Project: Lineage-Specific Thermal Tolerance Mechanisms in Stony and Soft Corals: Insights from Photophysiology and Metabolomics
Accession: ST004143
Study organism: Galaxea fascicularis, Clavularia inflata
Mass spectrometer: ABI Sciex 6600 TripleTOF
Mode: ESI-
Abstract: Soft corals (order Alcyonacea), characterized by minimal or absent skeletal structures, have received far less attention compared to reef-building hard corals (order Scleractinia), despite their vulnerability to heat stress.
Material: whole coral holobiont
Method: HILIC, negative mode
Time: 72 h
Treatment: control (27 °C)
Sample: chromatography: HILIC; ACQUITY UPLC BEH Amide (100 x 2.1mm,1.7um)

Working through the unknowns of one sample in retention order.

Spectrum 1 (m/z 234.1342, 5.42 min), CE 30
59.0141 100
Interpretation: Ion C10H20NO5-, likely [M-H]- of C10H21NO5; structure open. This scan alone may not settle the call. Confidence 0.73.
Peaks: 59.0141: C2H3O2-

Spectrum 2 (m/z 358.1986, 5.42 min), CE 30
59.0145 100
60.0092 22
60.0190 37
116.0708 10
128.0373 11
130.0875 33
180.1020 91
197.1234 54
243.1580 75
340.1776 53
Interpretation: [M-H]- of C16H29N3O6; a weak lead is Glu-Val-Leu, CC(C)CC(NC(=O)C(NC(=O)C(N)CCC(=O)O)C(C)C)C(=O)O or something close to it. This scan alone may not settle the call. Confidence 0.51.
Peaks: 59.0145: C2H3O2-; 60.0092: CH2NO2-; 116.0708: C5H10NO2-; 130.0875: C6H12NO2-; 180.1020: C10H14NO2-
Ranked candidates for C16H29N3O6 [M-H]-: 9% Glu-Val-Leu, CC(C)CC(NC(=O)C(NC(=O)C(N)CCC(=O)O)C(C)C)C(=O)O; 7% Glu-Val-Ile, CCC(C)C(NC(=O)C(NC(=O)C(N)CCC(=O)O)C(C)C)C(=O)O; 84% other

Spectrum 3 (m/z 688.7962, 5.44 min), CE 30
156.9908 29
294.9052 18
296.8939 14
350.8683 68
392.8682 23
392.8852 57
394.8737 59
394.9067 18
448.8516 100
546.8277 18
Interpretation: Reads as inorganic or metal-containing ion. Confidence 0.80.

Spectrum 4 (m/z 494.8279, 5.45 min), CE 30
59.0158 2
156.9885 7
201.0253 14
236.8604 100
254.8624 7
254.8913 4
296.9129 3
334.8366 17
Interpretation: Reads as inorganic or metal-containing ion. Confidence 0.80.

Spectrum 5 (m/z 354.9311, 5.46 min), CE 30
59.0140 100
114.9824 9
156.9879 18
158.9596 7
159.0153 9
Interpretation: Ranked ion formulas (unconfirmed): C7H9Cl2O10S- 0.89. Assuming C7H9Cl2O10S-: fragments: 159.0153 C2H7O8-, 158.9596 CH3O7S-, 59.0140 C2H3O2-.

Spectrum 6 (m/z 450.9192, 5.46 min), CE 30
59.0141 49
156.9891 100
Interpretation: Reads as salt cluster ion (C2H9O12F3PNa6-). This scan alone may not settle the call. Confidence 0.88. The spectrum may be mixed.

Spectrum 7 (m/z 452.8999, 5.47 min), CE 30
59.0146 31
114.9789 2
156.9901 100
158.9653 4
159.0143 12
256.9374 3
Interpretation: Reads as salt cluster ion (C4H6N2O15Na4K-). Confidence 0.90.

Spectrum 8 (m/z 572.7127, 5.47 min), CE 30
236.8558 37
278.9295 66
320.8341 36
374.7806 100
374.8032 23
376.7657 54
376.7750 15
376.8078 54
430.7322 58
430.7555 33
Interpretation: Reads as inorganic or metal-containing ion. This scan alone may not settle the call. Confidence 0.78.
